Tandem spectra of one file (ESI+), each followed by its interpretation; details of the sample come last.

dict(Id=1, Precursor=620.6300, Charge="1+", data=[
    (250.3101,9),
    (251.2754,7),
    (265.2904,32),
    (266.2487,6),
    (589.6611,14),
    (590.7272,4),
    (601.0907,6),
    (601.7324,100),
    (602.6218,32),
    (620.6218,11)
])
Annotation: Likely inorganic or metal-containing ion. Estimated probability 0.80. RT = 24.9 min

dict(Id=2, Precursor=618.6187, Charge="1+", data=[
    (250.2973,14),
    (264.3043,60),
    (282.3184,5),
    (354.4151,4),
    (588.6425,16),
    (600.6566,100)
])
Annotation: Composition C41H80NO2+; not identified further. This scan alone may not settle the call. Much of the strong signal is not assigned to this ion. RT = 24.9 min

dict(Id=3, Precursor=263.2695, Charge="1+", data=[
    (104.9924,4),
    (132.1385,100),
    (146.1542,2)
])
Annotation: Ion formula probably C14H35N2O2+. Estimated probability 0.74. RT = 24.9 min.
Peak assignments: 132.1385 C7H18NO+

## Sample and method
Source: Homo sapiens
Mass spectrometer: LTQ Velos ETD
Study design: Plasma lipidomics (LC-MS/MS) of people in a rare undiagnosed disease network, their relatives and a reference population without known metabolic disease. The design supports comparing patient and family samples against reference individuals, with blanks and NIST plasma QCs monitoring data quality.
Material: blood plasma
Clinical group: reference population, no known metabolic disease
Method: LC-MS/MS lipidomics positive mode
Title: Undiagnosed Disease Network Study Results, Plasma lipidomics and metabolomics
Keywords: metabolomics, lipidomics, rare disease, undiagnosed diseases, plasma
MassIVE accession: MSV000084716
